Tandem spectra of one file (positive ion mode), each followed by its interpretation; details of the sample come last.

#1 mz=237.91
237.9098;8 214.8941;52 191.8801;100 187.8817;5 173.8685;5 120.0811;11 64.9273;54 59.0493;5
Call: Likely inorganic or metal-containing ion. RT = 4.3 min

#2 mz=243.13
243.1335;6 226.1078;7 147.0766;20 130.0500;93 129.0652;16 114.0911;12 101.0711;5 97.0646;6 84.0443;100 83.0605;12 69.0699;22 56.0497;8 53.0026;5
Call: Small ions: 147.0766 C5H11N2O3+, 114.0911 C6H12NO+, 101.0711 C4H9N2O+, 69.0699 C5H9+, 56.0497 C3H6N+. RT = 4.3 min

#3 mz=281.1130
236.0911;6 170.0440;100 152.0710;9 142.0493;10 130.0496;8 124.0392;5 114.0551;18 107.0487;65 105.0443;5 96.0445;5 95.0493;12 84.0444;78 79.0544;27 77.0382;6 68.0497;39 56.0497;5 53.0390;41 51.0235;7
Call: Small ions: 152.0710 C8H10NO2+, 130.0496 C5H8NO3+, 124.0392 C6H6NO2+, 114.0551 C5H8NO2+, 107.0487 C7H7O+, 95.0493 C6H7O+, 84.0444 C4H6NO+, 79.0544 C6H7+, 77.0382 C6H5+, 68.0497 C4H6N+, 53.0390 C4H5+. RT = 4.3 min

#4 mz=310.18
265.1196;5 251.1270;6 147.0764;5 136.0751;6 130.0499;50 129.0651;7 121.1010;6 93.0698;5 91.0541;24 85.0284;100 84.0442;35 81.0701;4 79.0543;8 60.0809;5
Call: Small ions: 147.0764 C5H11N2O3+, 121.1010 C9H13+, 91.0541 C7H7+, 85.0284 C4H5O2+, 84.0442 C4H6NO+, 79.0543 C6H7+. RT = 4.3 min

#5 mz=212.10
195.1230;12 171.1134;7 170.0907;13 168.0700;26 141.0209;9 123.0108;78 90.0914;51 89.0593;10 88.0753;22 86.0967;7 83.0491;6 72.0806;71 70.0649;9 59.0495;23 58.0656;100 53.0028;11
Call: Tentative composition C11H15O4+. The selected precursor is its M+1 isotope peak. RT = 4.3 min

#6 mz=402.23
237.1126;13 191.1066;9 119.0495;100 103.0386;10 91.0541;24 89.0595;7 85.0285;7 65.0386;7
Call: Small ions: 103.0386 C4H7O3+, 91.0541 C7H7+, 89.0595 C4H9O2+, 85.0285 C4H5O2+, 65.0386 C5H5+. RT = 4.3 min

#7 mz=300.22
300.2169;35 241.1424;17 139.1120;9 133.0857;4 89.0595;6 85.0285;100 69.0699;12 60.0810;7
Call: Small ions: 89.0595 C4H9O2+, 85.0285 C4H5O2+, 69.0699 C5H9+, 60.0810 C3H10N+. RT = 4.3 min

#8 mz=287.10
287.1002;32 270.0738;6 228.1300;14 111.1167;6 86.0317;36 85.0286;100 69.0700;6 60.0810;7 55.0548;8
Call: Small ions: 85.0286 C4H5O2+, 69.0700 C5H9+, 60.0810 C3H10N+. RT = 4.3 min

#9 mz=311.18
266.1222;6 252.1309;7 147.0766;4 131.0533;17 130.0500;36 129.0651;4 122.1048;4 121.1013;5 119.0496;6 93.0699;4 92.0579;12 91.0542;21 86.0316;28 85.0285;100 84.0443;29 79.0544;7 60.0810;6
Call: Small ions: 121.1013 C9H13+, 91.0542 C7H7+, 85.0285 C4H5O2+, 84.0443 C4H6NO+, 79.0544 C6H7+, 60.0810 C3H10N+. RT = 4.3 min

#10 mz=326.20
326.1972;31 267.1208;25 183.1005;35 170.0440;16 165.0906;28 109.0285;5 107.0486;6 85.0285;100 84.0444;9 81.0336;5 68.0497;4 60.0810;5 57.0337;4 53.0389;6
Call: Small ions: 107.0486 C7H7O+, 85.0285 C4H5O2+, 84.0444 C4H6NO+, 81.0336 C5H5O+, 60.0810 C3H10N+, 53.0389 C4H5+. RT = 4.3 min

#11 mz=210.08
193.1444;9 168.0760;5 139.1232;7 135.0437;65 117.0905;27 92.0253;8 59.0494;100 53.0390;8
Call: Small ions: 59.0494 C3H7O+, 53.0390 C4H5+. RT = 4.3 min

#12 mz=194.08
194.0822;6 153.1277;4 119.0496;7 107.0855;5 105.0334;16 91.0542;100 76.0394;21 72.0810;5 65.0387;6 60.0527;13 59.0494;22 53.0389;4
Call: Small ions: 91.0542 C7H7+, 76.0394 C2H6NO2+, 65.0387 C5H5+, 59.0494 C3H7O+. RT = 4.3 min

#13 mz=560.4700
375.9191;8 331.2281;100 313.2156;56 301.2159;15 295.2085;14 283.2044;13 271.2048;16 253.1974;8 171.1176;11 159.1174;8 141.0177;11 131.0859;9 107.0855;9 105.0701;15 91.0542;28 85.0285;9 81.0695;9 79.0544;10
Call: Small ions: 131.0859 C10H11+, 107.0855 C8H11+, 105.0701 C8H9+, 91.0542 C7H7+, 85.0285 C4H5O2+, 81.0695 C6H9+, 79.0544 C6H7+. RT = 4.3 min

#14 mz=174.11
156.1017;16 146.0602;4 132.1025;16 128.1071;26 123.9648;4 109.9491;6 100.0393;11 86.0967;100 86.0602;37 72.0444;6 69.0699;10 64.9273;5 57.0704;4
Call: Small ions: 100.0393 C4H6NO2+. RT = 4.3 min

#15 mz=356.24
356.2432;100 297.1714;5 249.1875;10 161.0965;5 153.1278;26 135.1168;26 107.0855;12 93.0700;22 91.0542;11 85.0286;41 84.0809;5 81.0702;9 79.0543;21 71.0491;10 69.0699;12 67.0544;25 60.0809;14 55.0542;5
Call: Small ions: 153.1278 C10H17O+, 135.1168 C10H15+, 107.0855 C8H11+, 93.0700 C7H9+, 91.0542 C7H7+, 85.0286 C4H5O2+, 84.0809 C5H10N+, 81.0702 C6H9+, 79.0543 C6H7+, 71.0491 C4H7O+, 69.0699 C5H9+, 67.0544 C5H7+, 60.0809 C3H10N+, 55.0542 C4H7+. RT = 4.4 min

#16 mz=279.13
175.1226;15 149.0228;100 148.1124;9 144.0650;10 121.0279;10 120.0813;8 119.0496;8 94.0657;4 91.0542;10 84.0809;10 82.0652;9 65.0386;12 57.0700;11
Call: Small ions: 148.1124 C10H14N+, 144.0650 C6H10NO3+, 91.0542 C7H7+, 84.0809 C5H10N+, 82.0652 C5H8N+, 65.0386 C5H5+, 57.0700 C4H9+. RT = 4.4 min

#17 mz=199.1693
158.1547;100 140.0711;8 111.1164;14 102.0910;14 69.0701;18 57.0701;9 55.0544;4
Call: Small ions: 111.1164 C8H15+, 69.0701 C5H9+, 57.0701 C4H9+. RT = 4.4 min

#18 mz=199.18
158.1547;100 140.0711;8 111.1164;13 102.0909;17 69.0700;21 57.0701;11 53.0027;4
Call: Small ions: 111.1164 C8H15+, 102.0909 C5H12NO+, 69.0700 C5H9+, 57.0701 C4H9+. RT = 4.4 min

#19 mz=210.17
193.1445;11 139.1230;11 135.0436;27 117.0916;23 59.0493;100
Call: Small ions: 139.1230 C8H15N2+. RT = 4.4 min

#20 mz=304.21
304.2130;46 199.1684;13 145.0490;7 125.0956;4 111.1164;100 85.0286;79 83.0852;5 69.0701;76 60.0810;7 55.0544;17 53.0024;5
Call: Small ions: 111.1164 C8H15+, 85.0286 C4H5O2+, 69.0701 C5H9+, 60.0810 C3H10N+, 55.0544 C4H7+. RT = 4.4 min

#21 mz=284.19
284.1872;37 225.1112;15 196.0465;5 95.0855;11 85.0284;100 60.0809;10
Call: Small ions: 95.0855 C7H11+, 60.0809 C3H10N+. RT = 4.4 min

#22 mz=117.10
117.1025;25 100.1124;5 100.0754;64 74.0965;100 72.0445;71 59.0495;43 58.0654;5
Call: Small ions: 100.0754 C5H10NO+. RT = 4.4 min

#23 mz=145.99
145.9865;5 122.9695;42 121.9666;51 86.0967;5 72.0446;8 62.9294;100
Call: Likely inorganic or metal-containing ion. RT = 4.4 min

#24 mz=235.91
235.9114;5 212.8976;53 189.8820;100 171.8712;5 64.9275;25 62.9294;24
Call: Likely inorganic or metal-containing ion. RT = 4.4 min

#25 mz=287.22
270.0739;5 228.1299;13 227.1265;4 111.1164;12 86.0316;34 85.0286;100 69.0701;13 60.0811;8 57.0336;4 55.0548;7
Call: Small ions: 111.1164 C8H15+, 85.0286 C4H5O2+, 69.0701 C5H9+, 60.0811 C3H10N+. RT = 4.4 min

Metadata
Source: Homo sapiens
Acquired on: Q Exactive
This injection: smoking: ExSmoker; extract: chloroform/methanol/water (1:3:1); method: pHILIC, Q Exactive, positive mode MS/MS; clinical group: resistant hypertension patients; material: urine
Title: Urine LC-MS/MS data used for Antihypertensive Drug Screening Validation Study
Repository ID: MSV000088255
